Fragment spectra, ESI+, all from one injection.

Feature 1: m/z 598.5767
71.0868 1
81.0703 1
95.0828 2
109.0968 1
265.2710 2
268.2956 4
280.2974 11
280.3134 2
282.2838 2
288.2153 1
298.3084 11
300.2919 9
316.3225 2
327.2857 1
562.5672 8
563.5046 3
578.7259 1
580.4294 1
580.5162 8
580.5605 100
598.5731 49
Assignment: The ion is C37H76NO4+. A better scan would help confirm this. Retention 11.5 min.

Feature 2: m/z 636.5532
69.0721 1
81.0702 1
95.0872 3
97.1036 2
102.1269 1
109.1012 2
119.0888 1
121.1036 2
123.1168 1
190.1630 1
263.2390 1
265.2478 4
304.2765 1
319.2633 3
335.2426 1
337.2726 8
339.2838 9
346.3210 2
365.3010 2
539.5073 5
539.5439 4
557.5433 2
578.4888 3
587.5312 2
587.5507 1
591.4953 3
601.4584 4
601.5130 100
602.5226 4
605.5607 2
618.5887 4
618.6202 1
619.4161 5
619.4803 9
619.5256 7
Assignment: The ion is C39H74NO5+. A better scan would help confirm this. Retention 11.4 min.

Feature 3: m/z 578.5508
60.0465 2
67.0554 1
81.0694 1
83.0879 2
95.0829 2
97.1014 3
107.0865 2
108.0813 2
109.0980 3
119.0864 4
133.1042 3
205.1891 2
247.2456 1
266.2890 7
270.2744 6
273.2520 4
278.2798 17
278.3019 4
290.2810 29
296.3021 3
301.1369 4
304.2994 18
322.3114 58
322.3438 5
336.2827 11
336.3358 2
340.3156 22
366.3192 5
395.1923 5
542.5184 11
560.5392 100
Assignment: Likely the lipid Cer 37:2;O2 (C37H71NO3, [M+H]+). A better scan would help confirm this. Estimated probability 0.83. Retention 11.6 min.
Peak formulas, by exact mass: 304.2994 = C21H38N+; 322.3114 = C21H40NO+; 322.3438 = C22H44N+; 560.5392 = C37H70NO2+ (H2O lost)

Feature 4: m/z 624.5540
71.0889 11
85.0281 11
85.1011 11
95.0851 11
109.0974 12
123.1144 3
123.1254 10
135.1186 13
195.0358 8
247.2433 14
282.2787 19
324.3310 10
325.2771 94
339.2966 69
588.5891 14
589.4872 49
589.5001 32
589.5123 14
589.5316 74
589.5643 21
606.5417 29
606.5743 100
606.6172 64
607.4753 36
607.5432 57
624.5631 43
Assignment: Ion formula probably C38H74NO5+. Retention 11.7 min.

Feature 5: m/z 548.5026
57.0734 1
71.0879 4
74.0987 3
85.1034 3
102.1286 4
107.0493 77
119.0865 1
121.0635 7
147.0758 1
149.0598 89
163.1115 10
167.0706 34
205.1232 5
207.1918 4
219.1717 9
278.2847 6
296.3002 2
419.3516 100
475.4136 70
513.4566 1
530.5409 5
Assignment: [M+NH4]+ of C35H62O3; probably Irganox 1076, CCCCCCCCCCCCCCCCCCOC(=O)CCc1cc(C(C)(C)C)c(O)c(C(C)(C)C)c1 or a near isomer. Class: Fatty Acyls. Estimated probability 0.76. Retention 11.6 min.
Peak formulas, by exact mass: 107.0493 = C7H7O+; 121.0635 = C8H9O+; 149.0598 = C9H9O2+; 163.1115 = C11H15O+; 167.0706 = C9H11O3+; 205.1232 = C13H17O2+; 278.2847 = C19H36N+; 419.3516 = C27H47O3+; 475.4136 = C31H55O3+ (C4H11N lost)
Candidates for C35H62O3 [M+NH4]+, with the chance of each: Irganox 1076, CCCCCCCCCCCCCCCCCCOC(=O)CCc1cc(C(C)(C)C)c(O)c(C(C)(C)C)c1: 76%; octadecyl 3-(2,3-ditert-butyl-4-hydroxyphenyl)propanoate, CCCCCCCCCCCCCCCCCCOC(=O)CCc1ccc(O)c(C(C)(C)C)c1C(C)(C)C: 3%; none of these: 21%

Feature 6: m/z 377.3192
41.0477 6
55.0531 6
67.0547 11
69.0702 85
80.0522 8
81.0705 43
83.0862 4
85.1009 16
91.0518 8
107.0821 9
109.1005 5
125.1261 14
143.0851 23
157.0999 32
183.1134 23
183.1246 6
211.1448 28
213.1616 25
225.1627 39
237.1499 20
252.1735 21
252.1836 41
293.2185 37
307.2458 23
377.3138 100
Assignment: By mass alone: 85.1009 C6H13+, 81.0705 C6H9+, 69.0702 C5H9+, 67.0547 C5H7+, 55.0531 C4H7+. Retention 11.5 min.

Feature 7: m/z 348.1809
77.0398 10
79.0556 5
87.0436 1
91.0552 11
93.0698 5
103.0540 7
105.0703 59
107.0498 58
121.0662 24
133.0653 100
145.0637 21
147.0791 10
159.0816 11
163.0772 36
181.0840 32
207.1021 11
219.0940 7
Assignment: Likely formula C19H22O5 ([M+NH4]+, ion C19H26NO5+). Estimated probability 0.75. Retention 11.7 min.
Peak formulas, by exact mass: 77.0398 = C6H5+; 79.0556 = C6H7+; 91.0552 = C7H7+; 93.0698 = C7H9+; 103.0540 = C8H7+; 105.0703 = C8H9+; 107.0498 = C7H7O+; 121.0662 = C8H9O+; 133.0653 = C9H9O+; 145.0637 = C10H9O+; 147.0791 = C10H11O+; 159.0816 = C11H11O+; 207.1021 = C12H15O3+
Candidates for C19H22O5 [M+NH4]+, with the chance of each: OCC(O)COc1ccc(Cc2ccc(OCC3CO3)cc2)cc1: 14%; OCC(O)COc1ccccc1Cc1ccccc1OCC1CO1: 6%; OCC(O)COc1ccccc1Cc1ccc(OCC2CO2)cc1: 5%; none of these: 75%

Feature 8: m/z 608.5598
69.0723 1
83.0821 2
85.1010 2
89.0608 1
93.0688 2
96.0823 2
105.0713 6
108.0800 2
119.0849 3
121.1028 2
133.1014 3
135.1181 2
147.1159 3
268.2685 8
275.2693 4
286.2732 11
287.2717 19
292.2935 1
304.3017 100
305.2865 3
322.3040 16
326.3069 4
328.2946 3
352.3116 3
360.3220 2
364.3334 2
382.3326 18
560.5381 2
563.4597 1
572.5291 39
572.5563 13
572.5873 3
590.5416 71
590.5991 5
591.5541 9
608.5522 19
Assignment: Likely the lipid Cer 38:2;O3 (C38H73NO4, [M+H]+). Estimated probability 0.83. Retention 11.7 min.
Peak formulas, by exact mass: 105.0713 = C8H9+; 286.2732 = C17H36NO2+; 287.2717 = C21H35+; 304.3017 = C21H38N+; 382.3326 = C23H44NO3+

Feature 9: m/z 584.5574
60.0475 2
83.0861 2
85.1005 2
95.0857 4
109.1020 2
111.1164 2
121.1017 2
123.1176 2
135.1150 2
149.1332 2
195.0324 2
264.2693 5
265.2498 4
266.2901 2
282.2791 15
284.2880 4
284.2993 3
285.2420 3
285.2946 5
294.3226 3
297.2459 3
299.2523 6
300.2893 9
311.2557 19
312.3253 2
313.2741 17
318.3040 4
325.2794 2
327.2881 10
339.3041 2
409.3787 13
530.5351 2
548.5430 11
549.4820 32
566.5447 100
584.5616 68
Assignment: The ion is C36H74NO4+. A better scan would help confirm this. Retention 11.6 min.

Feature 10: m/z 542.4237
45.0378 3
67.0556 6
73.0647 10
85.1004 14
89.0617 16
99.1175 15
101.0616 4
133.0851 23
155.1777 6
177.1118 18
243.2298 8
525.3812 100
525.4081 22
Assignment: By mass alone: 99.1175 C7H15+, 85.1004 C6H13+, 67.0556 C5H7+. Retention 11.7 min.

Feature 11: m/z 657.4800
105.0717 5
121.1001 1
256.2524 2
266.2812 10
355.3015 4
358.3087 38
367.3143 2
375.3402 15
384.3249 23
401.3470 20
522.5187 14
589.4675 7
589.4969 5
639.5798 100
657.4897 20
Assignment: Ion formula probably C39H70KO5+. Another ion of the same compound would help confirm this. Retention 11.5 min.

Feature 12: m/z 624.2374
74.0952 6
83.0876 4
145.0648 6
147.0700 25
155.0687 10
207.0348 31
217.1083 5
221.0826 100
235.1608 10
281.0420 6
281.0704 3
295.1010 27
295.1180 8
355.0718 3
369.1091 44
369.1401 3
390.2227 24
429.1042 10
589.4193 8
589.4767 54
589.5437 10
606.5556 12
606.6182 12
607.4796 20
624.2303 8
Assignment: Likely siloxane background ion. A better scan would help confirm this. Estimated probability 0.93. Retention 11.4 min.

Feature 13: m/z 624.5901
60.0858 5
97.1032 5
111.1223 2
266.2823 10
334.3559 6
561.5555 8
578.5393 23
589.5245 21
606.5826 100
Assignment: Likely the lipid Cer 39:1;O3 (C39H77NO4, [M+H]+). Estimated probability 0.76. Retention 11.6 min.
Peak formulas, by exact mass: 266.2823 = C18H36N+; 561.5555 = C38H73O2+ (CH5NO2 lost); 606.5826 = C39H76NO3+ (H2O lost)

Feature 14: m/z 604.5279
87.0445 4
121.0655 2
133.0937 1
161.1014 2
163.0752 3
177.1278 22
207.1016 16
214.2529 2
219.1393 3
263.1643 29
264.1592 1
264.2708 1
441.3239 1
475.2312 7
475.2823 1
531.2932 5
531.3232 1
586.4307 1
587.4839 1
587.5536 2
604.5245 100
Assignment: Ion formula probably C38H70NO4+. Estimated probability 0.58. Retention 11.4 min.
Peak formulas, by exact mass: 87.0445 = C4H7O2+; 121.0655 = C8H9O+; 163.0752 = C10H11O2+; 177.1278 = C12H17O+; 207.1016 = C12H15O3+; 214.2529 = C14H32N+; 219.1393 = C14H19O2+; 263.1643 = C16H23O3+; 604.5245 = C38H70NO4+ (precursor)

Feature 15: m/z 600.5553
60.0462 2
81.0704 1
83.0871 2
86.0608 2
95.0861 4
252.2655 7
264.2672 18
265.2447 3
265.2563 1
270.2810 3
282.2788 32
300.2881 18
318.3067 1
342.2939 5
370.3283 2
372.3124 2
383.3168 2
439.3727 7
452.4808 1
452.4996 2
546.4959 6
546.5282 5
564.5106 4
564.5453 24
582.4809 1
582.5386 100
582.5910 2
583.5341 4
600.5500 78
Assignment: The ion is C36H74NO5+. A better scan would help confirm this. Retention 11.4 min.

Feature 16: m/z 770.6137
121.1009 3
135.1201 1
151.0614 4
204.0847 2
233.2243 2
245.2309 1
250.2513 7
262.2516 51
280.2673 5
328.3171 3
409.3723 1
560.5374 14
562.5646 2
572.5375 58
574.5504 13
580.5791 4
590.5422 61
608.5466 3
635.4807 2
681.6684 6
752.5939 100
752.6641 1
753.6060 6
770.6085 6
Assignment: The ion is C44H84NO9+. Class: Sphingolipids. Estimated probability 0.97. Retention 11.5 min.
Peak formulas, by exact mass: 250.2513 = C17H32N+; 262.2516 = C18H32N+; 560.5374 = C37H70NO2+; 572.5375 = C38H70NO2+; 574.5504 = C38H72NO2+; 770.6085 = C44H84NO9+ (precursor)

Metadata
Source given for the study: unidentified soil organisms
Mass spectrometer: TripleTOF 5600
Run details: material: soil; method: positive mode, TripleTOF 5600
Study: Nitrogen deposition soil samples
Repository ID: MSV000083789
